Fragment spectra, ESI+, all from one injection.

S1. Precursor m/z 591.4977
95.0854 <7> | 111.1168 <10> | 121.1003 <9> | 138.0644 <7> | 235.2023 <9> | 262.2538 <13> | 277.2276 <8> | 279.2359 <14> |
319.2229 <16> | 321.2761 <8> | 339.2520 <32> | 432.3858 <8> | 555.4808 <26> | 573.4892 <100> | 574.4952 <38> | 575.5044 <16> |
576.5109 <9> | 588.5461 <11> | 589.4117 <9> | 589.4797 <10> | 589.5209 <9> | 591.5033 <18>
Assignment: Ion formula probably C37H67O5+. It comes off at 12.5 min.
Peak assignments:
- 591.5033 = C37H67O5+ precursor
- 573.4892 = C37H65O4+ loss of H2O
- 555.4808 = C37H63O3+ loss of 2 H2O
- 111.1168 = C8H15+
- 95.0854 = C7H11+

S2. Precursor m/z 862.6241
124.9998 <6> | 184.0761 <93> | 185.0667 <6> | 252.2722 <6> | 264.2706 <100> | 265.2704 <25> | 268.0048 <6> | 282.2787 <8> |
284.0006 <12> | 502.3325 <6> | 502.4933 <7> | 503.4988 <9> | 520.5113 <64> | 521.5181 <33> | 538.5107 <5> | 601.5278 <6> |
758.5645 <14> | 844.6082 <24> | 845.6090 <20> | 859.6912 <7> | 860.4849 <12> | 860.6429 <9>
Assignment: No confident formula. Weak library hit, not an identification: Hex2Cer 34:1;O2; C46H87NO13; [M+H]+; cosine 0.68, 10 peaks. It comes off at 12.2 min.

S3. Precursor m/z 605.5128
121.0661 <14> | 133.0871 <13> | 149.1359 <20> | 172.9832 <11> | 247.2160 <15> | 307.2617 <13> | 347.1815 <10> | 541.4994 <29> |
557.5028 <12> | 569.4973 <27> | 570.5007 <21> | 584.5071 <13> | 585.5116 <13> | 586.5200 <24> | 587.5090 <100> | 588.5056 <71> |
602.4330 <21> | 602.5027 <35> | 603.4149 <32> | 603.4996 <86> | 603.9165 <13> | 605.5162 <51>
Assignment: Ion formula probably C38H69O5+. It comes off at 12.7 min.

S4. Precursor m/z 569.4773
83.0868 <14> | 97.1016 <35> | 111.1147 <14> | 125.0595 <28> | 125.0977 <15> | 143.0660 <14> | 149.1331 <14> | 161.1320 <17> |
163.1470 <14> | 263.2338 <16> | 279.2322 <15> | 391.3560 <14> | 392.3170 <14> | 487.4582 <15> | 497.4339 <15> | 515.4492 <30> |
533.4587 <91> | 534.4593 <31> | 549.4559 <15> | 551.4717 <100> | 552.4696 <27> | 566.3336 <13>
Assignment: Ion formula probably C34H65O6+. It comes off at 11.4 min.
Peak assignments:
- 551.4717 = C34H63O5+ loss of H2O
- 533.4587 = C34H61O4+ loss of 2 H2O
- 515.4492 = C34H59O3+ loss of 3 H2O
- 279.2322 = C18H31O2+
- 149.1331 = C11H17+
- 125.0595 = C7H9O2+
- 97.1016 = C7H13+
- 83.0868 = C6H11+

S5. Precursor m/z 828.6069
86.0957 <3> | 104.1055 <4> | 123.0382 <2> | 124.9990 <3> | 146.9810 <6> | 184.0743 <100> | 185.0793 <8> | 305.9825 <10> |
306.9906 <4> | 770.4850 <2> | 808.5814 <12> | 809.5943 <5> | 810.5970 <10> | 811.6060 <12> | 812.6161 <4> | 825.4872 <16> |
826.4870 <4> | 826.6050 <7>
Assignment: A weak lead: PC 38:4;O, C46H84NO9P, [M+H]+. What was isolated is the M+2 isotope of that ion. It comes off at 14.3 min.

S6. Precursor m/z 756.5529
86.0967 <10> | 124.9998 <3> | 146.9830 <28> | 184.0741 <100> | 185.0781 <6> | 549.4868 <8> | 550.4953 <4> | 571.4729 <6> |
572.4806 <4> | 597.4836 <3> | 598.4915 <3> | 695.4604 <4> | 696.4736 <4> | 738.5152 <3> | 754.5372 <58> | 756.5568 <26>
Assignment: Ion C42H79NO8P+, likely [M+H]+ of C42H78NO8P; structure open. Likely class: Glycerophospholipids. It comes off at 11.4 min.
Peak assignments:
- 756.5568 = C42H79NO8P+ precursor
- 571.4729 = C37H63O4+
- 549.4868 = C35H65O4+
- 184.0741 = C5H15NO4P+
- 86.0967 = C5H12N+

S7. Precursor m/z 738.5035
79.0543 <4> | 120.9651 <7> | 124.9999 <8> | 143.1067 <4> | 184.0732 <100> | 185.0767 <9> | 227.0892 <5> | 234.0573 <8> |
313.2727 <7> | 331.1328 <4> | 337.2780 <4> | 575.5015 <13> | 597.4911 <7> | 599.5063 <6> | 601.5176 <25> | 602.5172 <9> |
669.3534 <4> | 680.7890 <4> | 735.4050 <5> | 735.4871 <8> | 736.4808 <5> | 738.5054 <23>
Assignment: Ion formula probably C39H74NNaO8P+. It comes off at 14.3 min.
Peak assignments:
- 738.5054 = C39H74NNaO8P+ precursor
- 601.5176 = C37H70NaO4+
- 575.5015 = C35H68NaO4+
- 227.0892 = C9H16NaO5+
- 79.0543 = C6H7+

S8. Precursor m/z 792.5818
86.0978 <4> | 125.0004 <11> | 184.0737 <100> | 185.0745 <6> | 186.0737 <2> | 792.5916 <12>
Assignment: Ion C42H83NO10P+, likely [M+H]+ of C42H82NO10P; structure open. It comes off at 13.5 min.
Peak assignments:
- 184.0737 = C5H15NO4P+
- 125.0004 = C2H6O4P+
- 86.0978 = C5H12N+

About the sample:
Species: Homo sapiens
Acquired on: maXis 4G
Preparation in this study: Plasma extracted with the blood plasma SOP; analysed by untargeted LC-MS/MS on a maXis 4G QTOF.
Clinical group: healthy
Material: blood plasma
Study: Nobel twin study blood plasma
Keywords: blood, serum, twins, NAFLD, Cirrhosis
